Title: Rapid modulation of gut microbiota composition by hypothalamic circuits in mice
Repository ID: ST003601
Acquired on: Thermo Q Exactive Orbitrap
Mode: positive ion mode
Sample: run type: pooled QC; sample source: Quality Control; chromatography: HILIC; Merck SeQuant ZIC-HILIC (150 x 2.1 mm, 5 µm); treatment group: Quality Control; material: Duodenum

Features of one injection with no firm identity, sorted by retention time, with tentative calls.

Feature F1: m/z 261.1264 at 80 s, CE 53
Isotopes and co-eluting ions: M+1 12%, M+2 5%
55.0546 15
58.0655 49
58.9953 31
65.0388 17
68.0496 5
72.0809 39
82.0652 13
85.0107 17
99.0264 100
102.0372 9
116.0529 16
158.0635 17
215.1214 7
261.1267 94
C11H21N2O3S+; most likely C11H20N2O3S as [M+H]+. No structure assigned. Likely class: Carboxylic acids and derivatives. Confidence 0.86.
Peak assignments: 261.1267 C11H21N2O3S+ (precursor) | 215.1214 C10H19N2OS+ | 158.0635 C7H12NOS+ | 116.0529 C5H10NS+ | 102.0372 C4H8NS+ | 99.0264 C5H7S+ | 85.0107 C4H5S+ | 82.0652 C5H8N+ | 72.0809 C4H10N+ | 68.0496 C4H6N+ | 65.0388 C5H5+ | 58.9953 C2H3S+ | 58.0655 C3H8N+ | 55.0546 C4H7+
Ranked candidates for C11H20N2O3S [M+H]+: CC(C)C(NC(=O)C1CSC(C)(C)N1)C(=O)O (in silico): 0.19 | none of these: 0.81

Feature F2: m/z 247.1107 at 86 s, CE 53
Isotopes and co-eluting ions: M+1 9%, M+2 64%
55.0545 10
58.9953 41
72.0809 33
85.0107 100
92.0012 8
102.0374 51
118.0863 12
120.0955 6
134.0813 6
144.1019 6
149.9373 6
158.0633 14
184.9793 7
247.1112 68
C10H19N2O3S+; most likely C10H18N2O3S as [M+H]+. No structure assigned. Likely class: Carboxylic acids and derivatives. Confidence 0.83.
Peak assignments: 247.1112 C10H19N2O3S+ (precursor) | 158.0633 C7H12NOS+ | 144.1019 C7H14NO2+ | 134.0813 C5H12NO3+ | 118.0863 C5H12NO2+ | 102.0374 C4H8NS+ | 85.0107 C4H5S+ | 72.0809 C4H10N+ | 58.9953 C2H3S+ | 55.0545 C4H7+
Ranked candidates for C10H18N2O3S [M+H]+: CC1NC(C(=O)NC(C(=O)O)C(C)C)CS1 (in silico): 0.08 | C=CSCC(N)C(=O)NC(C(=O)O)C(C)C (in silico): 0.05 | CC(C)C(NC(=O)C1CC(S)CN1)C(=O)O: 0.05 | none of these: 0.82

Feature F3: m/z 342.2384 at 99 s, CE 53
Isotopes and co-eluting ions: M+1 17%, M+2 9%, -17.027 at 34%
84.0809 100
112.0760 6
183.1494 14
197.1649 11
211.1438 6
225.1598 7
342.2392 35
Ranked ion formulas (unconfirmed): C17H32N3O4+ (94% of fragment height). The first would be C17H31N3O4 as [M+H]+. Assuming C17H32N3O4+: main product ions: 225.1598 C12H21N2O2+, 211.1438 C11H19N2O2+, 197.1649 C11H21N2O+, 183.1494 C10H19N2O+, 112.0760 C6H10NO+, 84.0809 C5H10N+.

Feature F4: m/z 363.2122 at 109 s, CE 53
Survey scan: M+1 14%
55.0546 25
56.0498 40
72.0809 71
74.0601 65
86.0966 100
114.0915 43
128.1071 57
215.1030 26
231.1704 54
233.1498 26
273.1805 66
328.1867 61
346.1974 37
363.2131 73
Mass differences fit C5H8O4 to 231.1704. Ranked ion formulas (unconfirmed): C16H31N2O7+ (88% of fragment height). Assuming C16H31N2O7+: assigned ions: 273.1805 C13H25N2O4+, 233.1498 C10H21N2O4+, 231.1704 C11H23N2O3+, 215.1030 C9H15N2O4+, 128.1071 C7H14NO+, 114.0915 C6H12NO+, 86.0966 C5H12N+, 74.0601 C3H8NO+, 72.0809 C4H10N+, 56.0498 C3H6N+, 55.0546 C4H7+.

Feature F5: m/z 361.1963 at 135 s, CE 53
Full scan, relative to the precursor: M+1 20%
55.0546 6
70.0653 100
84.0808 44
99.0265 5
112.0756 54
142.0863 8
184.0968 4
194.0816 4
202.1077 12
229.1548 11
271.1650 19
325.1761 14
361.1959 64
Mass differences fit 2 H2O to 325.1761, C5H8O4 to 229.1548. Small ions: 142.0863 C7H12NO2+, 112.0756 C6H10NO+, 84.0808 C5H10N+, 70.0653 C4H8N+, 55.0546 C4H7+. Commonly read as 84.0808 (lysine or pipecolate immonium), 70.0653 (proline immonium), though other structures fit. Ranked ion formulas (unconfirmed): C16H29N2O7+ (82% of fragment height).

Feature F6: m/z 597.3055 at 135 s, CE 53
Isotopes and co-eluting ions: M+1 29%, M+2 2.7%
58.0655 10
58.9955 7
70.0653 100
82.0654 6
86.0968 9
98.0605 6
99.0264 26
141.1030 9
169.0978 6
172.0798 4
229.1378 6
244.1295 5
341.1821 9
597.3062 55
Small ions: 98.0605 C5H8NO+, 86.0968 C5H12N+, 82.0654 C5H8N+, 70.0653 C4H8N+, 58.0655 C3H8N+. Commonly read as 70.0653 (proline immonium), though other structures fit.

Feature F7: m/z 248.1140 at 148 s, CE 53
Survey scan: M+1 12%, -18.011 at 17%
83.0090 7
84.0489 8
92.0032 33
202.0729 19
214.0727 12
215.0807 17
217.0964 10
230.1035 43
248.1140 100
Ion formula probably C11H14N5O2+. Confidence 0.57.
Peak assignments: 248.1140 C11H14N5O2+ (precursor) | 230.1035 C11H12N5O+ | 217.0964 C10H11N5O+• | 215.0807 C10H9N5O+• | 214.0727 C10H8N5O+ | 202.0729 C9H8N5O+
Ranked candidates for C11H13N5O2 [M+H]+: CC(CO)c1cn2c3nc[nH]c3c(=O)n(C)c2n1 (in silico): 0.15 | none of these: 0.85

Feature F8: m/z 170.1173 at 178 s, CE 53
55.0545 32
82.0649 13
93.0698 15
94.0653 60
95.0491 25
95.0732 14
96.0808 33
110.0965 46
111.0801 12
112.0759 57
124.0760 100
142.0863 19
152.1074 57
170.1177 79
C9H16NO2+; most likely C9H15NO2 as [M+H]+. No structure assigned. Confidence 0.78. The spectrum may be mixed.
Peak assignments: 170.1177 C9H16NO2+ (precursor) | 152.1074 C9H14NO+ | 142.0863 C7H12NO2+ | 124.0760 C7H10NO+ | 112.0759 C6H10NO+ | 111.0801 C7H11O+ | 110.0965 C7H12N+ | 96.0808 C6H10N+ | 95.0491 C6H7O+ | 94.0653 C6H8N+ | 93.0698 C7H9+ | 82.0649 C5H8N+ | 55.0545 C4H7+

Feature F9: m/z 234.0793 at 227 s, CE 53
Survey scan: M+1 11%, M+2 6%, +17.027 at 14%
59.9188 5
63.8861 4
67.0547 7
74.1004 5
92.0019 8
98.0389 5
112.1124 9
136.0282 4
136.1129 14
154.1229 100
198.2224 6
Ion formula probably C9H16NO4S+. Confidence 0.60.
Peak assignments: 154.1229 C9H16NO+ | 136.1129 C9H14N+ | 112.1124 C7H14N+ | 67.0547 C5H7+

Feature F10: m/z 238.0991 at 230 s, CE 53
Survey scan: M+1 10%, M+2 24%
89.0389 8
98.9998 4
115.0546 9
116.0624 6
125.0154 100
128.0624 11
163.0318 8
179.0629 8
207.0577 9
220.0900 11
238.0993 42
[M+H]+ of C13H16ClNO; probably Ketamine, CNC1(c2ccccc2Cl)CCCCC1=O or a near isomer. Likely class: Benzene and substituted derivatives. Confidence 0.88.
Peak assignments: 238.0993 C13H17ClNO+ (precursor) | 220.0900 C13H15ClN+ | 207.0577 C12H12ClO+ | 179.0629 C11H12Cl+ | 163.0318 C10H8Cl+ | 128.0624 C10H8+• | 125.0154 C7H6Cl+ | 115.0546 C9H7+ | 98.9998 C5H4Cl+ | 89.0389 C7H5+
Ranked candidates for C13H16ClNO [M+H]+: Ketamine, CNC1(c2ccccc2Cl)CCCCC1=O: 0.49 | 1-(2-chlorophenyl)-2-methyliminocyclohexan-1-ol, CN=C1CCCCC1(O)c1ccccc1Cl: 0.04 | none of these: 0.47

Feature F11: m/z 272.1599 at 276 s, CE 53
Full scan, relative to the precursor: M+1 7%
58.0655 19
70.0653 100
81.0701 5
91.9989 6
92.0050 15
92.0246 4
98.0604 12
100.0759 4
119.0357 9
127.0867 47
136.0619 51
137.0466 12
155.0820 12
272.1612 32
[M+H]+ of C12H21N3O4; a weak lead is Gly-Pro-Val, CC(C)C(NC(=O)C1CCCN1C(=O)CN)C(=O)O or something close to it. A better scan would help confirm this. Confidence 0.51.
Peak assignments: 272.1612 C12H22N3O4+ (precursor) | 155.0820 C7H11N2O2+ | 137.0466 C7H7NO2+• | 127.0867 C6H11N2O+ | 100.0759 C5H10NO+ | 98.0604 C5H8NO+ | 92.0246 C4H2N3+ | 91.9989 CH2NO4+ | 81.0701 C6H9+ | 70.0653 C4H8N+ | 58.0655 C3H8N+
Ranked candidates for C12H21N3O4 [M+H]+: Gly-Pro-Val, CC(C)C(NC(=O)C1CCCN1C(=O)CN)C(=O)O: 0.51 | none of these: 0.49

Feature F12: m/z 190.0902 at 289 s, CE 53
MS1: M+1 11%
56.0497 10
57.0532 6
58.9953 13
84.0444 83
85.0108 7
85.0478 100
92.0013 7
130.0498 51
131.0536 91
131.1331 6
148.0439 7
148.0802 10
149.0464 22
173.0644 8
Composition C7H13N2O4+; not identified further. The selected precursor is its M+1 isotope peak.

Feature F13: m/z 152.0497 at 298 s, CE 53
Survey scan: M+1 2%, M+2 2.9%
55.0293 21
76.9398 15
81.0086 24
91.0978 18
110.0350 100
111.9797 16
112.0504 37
No annotation.

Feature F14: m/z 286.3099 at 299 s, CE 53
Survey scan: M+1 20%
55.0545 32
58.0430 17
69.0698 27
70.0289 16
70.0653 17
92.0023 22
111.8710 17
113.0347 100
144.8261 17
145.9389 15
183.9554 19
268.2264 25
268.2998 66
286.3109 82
C18H40NO+; most likely C18H39NO as [M+H]+. No structure assigned.

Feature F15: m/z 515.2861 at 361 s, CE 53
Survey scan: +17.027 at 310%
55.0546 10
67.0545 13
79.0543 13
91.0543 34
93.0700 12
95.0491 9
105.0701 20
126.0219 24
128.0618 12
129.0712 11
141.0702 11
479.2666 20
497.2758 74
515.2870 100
Ion formula probably C26H44NO7S+. The selected precursor is its M+1 isotope peak. Confidence 0.75.

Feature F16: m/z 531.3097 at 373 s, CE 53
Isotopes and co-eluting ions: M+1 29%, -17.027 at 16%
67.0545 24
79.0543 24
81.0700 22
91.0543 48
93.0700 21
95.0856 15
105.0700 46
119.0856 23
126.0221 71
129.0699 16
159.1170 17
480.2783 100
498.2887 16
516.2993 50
Ion formula probably C26H47N2O7S+. Another ion of the same compound would help confirm this. Confidence 0.72.
Peak assignments: 159.1170 C12H15+ | 129.0699 C10H9+ | 126.0221 C2H8NO3S+ | 119.0856 C9H11+ | 105.0700 C8H9+ | 95.0856 C7H11+ | 93.0700 C7H9+ | 91.0543 C7H7+ | 81.0700 C6H9+ | 79.0543 C6H7+ | 67.0545 C5H7+

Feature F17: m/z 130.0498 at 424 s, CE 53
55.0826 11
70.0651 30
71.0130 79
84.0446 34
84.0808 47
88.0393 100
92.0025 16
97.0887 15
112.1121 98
C5H8NO3+; most likely C5H7NO3 as [M+H]+. No structure assigned. Confidence 0.70. The spectrum may be mixed.
Peak assignments: 88.0393 C3H6NO2+ | 84.0446 C4H6NO+ | 71.0130 C3H3O2+

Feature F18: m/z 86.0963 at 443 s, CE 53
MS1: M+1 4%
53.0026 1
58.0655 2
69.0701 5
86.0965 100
C5H12N+; most likely C5H11N as [M+H]+. No structure assigned. Confidence 0.73.
Peak assignments: 86.0965 C5H12N+ (precursor) | 69.0701 C5H9+ | 58.0655 C3H8N+
Ranked candidates for C5H11N [M+H]+: N-ethylprop-1-en-2-amine, C=C(C)NCC: 0.12 | Piperidine, C1CCNCC1: 0.04 | 3-methylbut-1-en-1-amine, CC(C)C=CN: 0.03 | none of these: 0.81

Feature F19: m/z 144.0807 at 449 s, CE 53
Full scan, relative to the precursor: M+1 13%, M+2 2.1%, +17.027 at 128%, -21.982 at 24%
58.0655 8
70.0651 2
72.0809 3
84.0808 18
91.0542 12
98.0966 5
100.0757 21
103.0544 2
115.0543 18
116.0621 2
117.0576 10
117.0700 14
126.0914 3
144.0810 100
Composition C10H10N+; not identified further.

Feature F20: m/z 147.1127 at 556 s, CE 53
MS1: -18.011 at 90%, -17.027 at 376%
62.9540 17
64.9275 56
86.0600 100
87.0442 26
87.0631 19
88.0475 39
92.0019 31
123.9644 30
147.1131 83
Composition C6H15N2O2+; not identified further.

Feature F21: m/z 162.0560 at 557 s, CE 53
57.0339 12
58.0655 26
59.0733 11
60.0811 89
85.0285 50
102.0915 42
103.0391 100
No annotation. The spectrum may be mixed.

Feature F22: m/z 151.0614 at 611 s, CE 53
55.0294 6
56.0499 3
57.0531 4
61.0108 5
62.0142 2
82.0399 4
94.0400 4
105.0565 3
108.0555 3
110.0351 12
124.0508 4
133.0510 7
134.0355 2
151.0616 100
Ion formula probably C5H12NO2S+. The selected precursor is its M+1 isotope peak.

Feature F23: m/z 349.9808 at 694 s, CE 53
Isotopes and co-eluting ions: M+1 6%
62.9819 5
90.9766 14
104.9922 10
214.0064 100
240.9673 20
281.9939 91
Likely salt cluster ion: C7H9NO8Na5+. Confidence 0.90.

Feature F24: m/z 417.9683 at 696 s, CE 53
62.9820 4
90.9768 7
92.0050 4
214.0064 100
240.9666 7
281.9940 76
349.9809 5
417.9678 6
Likely salt cluster ion: C8H10NO10Na6+. Confidence 0.93.

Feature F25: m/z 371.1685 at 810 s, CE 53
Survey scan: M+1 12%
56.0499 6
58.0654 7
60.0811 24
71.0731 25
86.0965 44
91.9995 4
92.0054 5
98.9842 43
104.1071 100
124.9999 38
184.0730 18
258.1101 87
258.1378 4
Small ions: 104.1071 C5H14NO+, 86.0965 C5H12N+, 60.0811 C3H10N+, 58.0654 C3H8N+, 56.0499 C3H6N+. Commonly read as 104.1071 (choline), though other structures fit. Ranked ion formulas (unconfirmed): C17H24N4NaO4+ (87% of fragment height); C12H28N4O7P+ (87% of fragment height).

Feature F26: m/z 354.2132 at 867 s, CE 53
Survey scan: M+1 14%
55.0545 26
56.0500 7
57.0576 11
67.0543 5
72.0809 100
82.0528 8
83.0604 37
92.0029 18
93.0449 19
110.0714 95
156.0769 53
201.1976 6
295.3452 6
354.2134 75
[M+H]+ of C16H27N5O4; a weak lead is CC(C)C(N)C(=O)NC(C(=O)NC(Cc1cnc[nH]1)C(=O)O)C(C)C or something close to it. Likely class: Polypeptides. Confidence 0.59.
Peak assignments: 354.2134 C16H28N5O4+ (precursor) | 156.0769 C6H10N3O2+ | 110.0714 C5H8N3+ | 93.0449 C5H5N2+ | 83.0604 C4H7N2+ | 72.0809 C4H10N+ | 67.0543 C5H7+ | 56.0500 C3H6N+ | 55.0545 C4H7+
Ranked candidates for C16H27N5O4 [M+H]+: CC(C)C(N)C(=O)NC(C(=O)NC(Cc1cnc[nH]1)C(=O)O)C(C)C: 0.59 | none of these: 0.41

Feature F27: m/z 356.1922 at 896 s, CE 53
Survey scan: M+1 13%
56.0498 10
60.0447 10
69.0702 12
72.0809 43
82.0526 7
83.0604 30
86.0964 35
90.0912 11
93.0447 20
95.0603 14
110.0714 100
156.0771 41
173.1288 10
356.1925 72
[M+H]+ of C15H25N5O5; a weak lead is CCC(C)C(NC(=O)C(N)CO)C(=O)NC(Cc1cnc[nH]1)C(=O)O or something close to it. Likely class: Polypeptides. Confidence 0.51.
Peak assignments: 356.1925 C15H26N5O5+ (precursor) | 173.1288 C8H17N2O2+ | 156.0771 C6H10N3O2+ | 110.0714 C5H8N3+ | 95.0603 C5H7N2+ | 93.0447 C5H5N2+ | 90.0912 C4H12NO+ | 86.0964 C5H12N+ | 83.0604 C4H7N2+ | 72.0809 C4H10N+ | 69.0702 C5H9+ | 60.0447 C2H6NO+ | 56.0498 C3H6N+
Ranked candidates for C15H25N5O5 [M+H]+: CCC(C)C(NC(=O)C(N)CO)C(=O)NC(Cc1cnc[nH]1)C(=O)O: 0.33 | none of these: 0.67

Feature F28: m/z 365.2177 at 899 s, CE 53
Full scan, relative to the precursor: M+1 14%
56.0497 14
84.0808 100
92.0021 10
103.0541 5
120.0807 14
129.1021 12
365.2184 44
[M+H]+ of C18H28N4O4; a weak lead is Lys-Phe-Ala, CC(NC(=O)C(Cc1ccccc1)NC(=O)C(N)CCCCN)C(=O)O or something close to it. Confidence 0.51.
Peak assignments: 365.2184 C18H29N4O4+ (precursor) | 129.1021 C6H13N2O+ | 120.0807 C8H10N+ | 103.0541 C8H7+ | 84.0808 C5H10N+ | 56.0497 C3H6N+
Ranked candidates for C18H28N4O4 [M+H]+: Lys-Phe-Ala, CC(NC(=O)C(Cc1ccccc1)NC(=O)C(N)CCCCN)C(=O)O: 0.21 | none of these: 0.79

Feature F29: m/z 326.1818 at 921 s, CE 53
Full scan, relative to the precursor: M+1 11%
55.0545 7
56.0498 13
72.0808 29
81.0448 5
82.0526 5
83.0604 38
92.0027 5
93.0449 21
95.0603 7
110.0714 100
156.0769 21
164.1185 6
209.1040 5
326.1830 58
[M+H]+ of C14H23N5O4; a weak lead is CC(N)C(=O)NC(C(=O)NC(Cc1cnc[nH]1)C(=O)O)C(C)C or something close to it. Likely class: Polypeptides. Confidence 0.51.
Peak assignments: 326.1830 C14H24N5O4+ (precursor) | 209.1040 C9H13N4O2+ | 164.1185 C9H14N3+ | 156.0769 C6H10N3O2+ | 110.0714 C5H8N3+ | 95.0603 C5H7N2+ | 93.0449 C5H5N2+ | 83.0604 C4H7N2+ | 81.0448 C4H5N2+ | 72.0808 C4H10N+ | 56.0498 C3H6N+ | 55.0545 C4H7+
